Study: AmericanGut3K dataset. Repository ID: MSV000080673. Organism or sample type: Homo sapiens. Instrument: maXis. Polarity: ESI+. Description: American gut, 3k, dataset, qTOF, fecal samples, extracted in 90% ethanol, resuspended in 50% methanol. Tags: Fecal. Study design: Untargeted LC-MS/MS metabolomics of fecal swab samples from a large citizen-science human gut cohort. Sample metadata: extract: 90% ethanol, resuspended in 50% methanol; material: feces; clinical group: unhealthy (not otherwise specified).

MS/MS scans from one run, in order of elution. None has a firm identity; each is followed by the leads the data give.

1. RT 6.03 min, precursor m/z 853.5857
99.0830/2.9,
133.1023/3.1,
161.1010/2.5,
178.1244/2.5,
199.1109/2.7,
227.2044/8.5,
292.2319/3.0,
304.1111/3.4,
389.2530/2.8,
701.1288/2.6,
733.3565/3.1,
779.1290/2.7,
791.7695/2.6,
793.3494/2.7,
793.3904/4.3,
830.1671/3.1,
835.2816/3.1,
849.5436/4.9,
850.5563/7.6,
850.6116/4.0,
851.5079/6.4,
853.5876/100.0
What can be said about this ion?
Ion formula C42H86NaO15+; adduct and structure open. Another ion of the same compound would help confirm this.

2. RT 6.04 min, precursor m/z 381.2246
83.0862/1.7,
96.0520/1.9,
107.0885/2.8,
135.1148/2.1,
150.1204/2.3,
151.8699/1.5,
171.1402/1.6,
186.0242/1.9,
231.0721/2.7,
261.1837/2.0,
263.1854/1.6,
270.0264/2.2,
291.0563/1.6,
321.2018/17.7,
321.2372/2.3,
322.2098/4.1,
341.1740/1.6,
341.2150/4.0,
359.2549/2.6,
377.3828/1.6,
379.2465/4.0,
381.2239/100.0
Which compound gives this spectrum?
Best ion formula, uncertain: C19H34NaO6+.

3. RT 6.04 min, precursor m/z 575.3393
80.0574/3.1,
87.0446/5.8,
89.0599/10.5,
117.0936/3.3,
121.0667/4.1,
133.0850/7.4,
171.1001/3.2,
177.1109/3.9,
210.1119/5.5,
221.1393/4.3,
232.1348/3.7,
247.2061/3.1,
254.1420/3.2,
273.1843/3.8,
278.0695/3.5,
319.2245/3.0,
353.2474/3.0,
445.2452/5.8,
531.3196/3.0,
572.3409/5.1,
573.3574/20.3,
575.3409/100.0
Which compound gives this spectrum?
Best ion formula, uncertain: C29H51O11+. This scan alone may not settle the call.

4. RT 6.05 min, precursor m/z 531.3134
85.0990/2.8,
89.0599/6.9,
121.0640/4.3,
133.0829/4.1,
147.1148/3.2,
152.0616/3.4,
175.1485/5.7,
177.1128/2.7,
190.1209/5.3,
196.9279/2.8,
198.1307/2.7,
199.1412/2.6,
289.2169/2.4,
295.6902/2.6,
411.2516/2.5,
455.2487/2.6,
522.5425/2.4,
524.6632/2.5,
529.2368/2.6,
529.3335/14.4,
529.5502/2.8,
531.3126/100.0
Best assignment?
Small ions: 89.0599 C4H9O2+. Often a marker: 89.0599 (polyethylene glycol unit); isomers are possible.

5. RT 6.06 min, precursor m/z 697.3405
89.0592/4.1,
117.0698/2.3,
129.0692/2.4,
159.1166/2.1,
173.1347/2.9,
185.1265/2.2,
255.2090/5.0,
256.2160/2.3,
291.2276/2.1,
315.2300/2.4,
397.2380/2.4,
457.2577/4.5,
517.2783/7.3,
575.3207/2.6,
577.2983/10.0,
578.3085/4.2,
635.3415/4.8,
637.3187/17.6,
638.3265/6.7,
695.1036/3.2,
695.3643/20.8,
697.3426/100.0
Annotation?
Best ion formula, uncertain: C33H54NaO14+. This scan alone may not settle the call.
Annotated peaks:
- 697.3426 = precursor
- 637.3187 = C31H50NaO12+ (loss of C2H4O2)
- 635.3415 = C32H52NaO11+ (loss of CH2O3)
- 517.2783 = C27H42NaO8+
- 457.2577 = C25H38NaO6+
- 291.2276 = C17H32NaO2+
- 159.1166 = C12H15+
- 129.0692 = C10H9+
- 117.0698 = C9H9+
- 89.0592 = C4H9O2+

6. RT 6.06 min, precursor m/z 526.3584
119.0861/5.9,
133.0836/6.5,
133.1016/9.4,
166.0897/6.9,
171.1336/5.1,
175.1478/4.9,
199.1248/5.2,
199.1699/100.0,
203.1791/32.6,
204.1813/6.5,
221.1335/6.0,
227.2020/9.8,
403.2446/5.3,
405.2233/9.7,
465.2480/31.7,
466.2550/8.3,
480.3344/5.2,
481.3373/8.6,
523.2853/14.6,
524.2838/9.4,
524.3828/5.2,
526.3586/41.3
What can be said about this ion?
Best ion formula, uncertain: C25H52NO10+.
Annotated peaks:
- 526.3586 = precursor
- 481.3373 = C24H49O9+ (loss of CH3NO)
- 203.1791 = C15H23+
- 199.1699 = C12H23O2+
- 175.1478 = C13H19+
- 133.1016 = C10H13+
- 119.0861 = C9H11+
Candidates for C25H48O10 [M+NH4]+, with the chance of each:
- CCCCCCCCCC(=O)OCCOCCOCCOCCOCCOCCOCC(=O)OC, p=36%
- CCCCCCCCCC(=O)OCCOCCOCCOCCOCCOCCOCCC(=O)O, p=20%
- not listed, p=44%

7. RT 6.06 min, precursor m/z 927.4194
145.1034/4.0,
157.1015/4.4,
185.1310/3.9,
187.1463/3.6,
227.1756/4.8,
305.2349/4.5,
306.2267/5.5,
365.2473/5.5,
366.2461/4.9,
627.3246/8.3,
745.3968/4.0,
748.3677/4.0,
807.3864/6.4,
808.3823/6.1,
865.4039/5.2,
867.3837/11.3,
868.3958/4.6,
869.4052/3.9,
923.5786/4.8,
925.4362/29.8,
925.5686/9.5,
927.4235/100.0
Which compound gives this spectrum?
Small ions: 157.1015 C12H13+.

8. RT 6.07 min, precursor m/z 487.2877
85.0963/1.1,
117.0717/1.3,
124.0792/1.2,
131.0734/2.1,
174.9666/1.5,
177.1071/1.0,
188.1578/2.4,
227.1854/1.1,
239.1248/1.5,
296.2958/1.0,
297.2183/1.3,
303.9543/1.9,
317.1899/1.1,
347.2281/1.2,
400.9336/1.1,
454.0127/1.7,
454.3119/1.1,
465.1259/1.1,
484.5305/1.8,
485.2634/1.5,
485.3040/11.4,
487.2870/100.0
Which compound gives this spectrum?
Not annotated.

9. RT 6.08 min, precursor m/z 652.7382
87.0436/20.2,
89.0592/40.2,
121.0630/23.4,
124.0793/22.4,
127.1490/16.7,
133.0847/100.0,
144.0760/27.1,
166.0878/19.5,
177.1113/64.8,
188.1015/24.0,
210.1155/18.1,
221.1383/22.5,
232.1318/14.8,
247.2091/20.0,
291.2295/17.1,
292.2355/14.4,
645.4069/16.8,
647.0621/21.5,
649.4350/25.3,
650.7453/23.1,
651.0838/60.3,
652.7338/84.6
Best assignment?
Small ions: 144.0760 C5H10N3O2+, 89.0592 C4H9O2+, 87.0436 C4H7O2+. Often a marker: 89.0592 (polyethylene glycol unit); isomers are possible.

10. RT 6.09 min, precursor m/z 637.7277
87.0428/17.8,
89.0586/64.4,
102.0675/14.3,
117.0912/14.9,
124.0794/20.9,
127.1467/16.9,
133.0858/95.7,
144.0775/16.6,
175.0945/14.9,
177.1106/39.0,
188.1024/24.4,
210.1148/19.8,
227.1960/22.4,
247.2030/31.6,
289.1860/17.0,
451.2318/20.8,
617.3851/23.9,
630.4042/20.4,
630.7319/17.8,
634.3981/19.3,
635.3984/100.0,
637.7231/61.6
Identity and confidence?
Small ions: 117.0912 C6H13O2+, 89.0586 C4H9O2+. Often a marker: 89.0586 (polyethylene glycol unit); isomers are possible.

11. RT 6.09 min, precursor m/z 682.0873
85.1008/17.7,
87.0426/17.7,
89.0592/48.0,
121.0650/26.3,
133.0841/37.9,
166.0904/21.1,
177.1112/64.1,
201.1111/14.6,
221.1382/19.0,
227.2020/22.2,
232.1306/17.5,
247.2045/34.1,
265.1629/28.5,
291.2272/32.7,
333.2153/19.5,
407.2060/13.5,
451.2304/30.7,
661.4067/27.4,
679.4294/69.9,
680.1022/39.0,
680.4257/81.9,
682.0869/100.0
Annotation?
Small ions: 121.0650 C8H9O+, 89.0592 C4H9O2+, 85.1008 C6H13+. Often a marker: 89.0592 (polyethylene glycol unit); isomers are possible.

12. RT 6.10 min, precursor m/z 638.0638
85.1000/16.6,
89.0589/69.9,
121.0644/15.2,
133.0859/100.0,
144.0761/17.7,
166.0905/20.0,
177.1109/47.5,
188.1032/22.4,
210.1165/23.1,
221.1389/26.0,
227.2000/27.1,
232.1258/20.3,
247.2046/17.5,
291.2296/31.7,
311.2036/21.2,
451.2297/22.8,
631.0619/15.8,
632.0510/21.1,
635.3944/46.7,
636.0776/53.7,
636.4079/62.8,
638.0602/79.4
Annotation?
Small ions: 144.0761 C5H10N3O2+, 89.0589 C4H9O2+, 85.1000 C6H13+. Often a marker: 89.0589 (polyethylene glycol unit); isomers are possible.

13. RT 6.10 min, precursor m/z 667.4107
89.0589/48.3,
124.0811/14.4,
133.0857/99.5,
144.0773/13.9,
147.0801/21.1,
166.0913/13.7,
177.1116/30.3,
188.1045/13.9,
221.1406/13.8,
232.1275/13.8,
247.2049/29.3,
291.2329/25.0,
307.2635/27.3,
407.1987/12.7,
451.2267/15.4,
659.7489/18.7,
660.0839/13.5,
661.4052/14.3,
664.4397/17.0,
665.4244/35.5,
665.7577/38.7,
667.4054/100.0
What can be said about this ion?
Small ions: 89.0589 C4H9O2+. Often a marker: 89.0589 (polyethylene glycol unit); isomers are possible.

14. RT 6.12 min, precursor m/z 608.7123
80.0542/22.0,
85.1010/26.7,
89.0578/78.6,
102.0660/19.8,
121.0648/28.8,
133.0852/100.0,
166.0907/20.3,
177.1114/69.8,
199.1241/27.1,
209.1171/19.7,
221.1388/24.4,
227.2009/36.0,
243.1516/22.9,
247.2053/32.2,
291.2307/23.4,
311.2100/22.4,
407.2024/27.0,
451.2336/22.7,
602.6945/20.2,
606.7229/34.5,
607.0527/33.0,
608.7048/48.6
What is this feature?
Small ions: 121.0648 C8H9O+, 85.1010 C6H13+.

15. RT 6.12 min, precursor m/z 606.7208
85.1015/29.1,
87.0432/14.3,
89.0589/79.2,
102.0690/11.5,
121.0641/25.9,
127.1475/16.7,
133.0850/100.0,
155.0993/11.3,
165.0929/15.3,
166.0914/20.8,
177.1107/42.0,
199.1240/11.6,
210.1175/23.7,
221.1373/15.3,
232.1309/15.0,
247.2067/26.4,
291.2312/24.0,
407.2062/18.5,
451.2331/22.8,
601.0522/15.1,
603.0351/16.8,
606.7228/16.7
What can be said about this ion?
Small ions: 127.1475 C9H19+, 89.0589 C4H9O2+, 87.0432 C4H7O2+, 85.1015 C6H13+. Often a marker: 89.0589 (polyethylene glycol unit); isomers are possible.
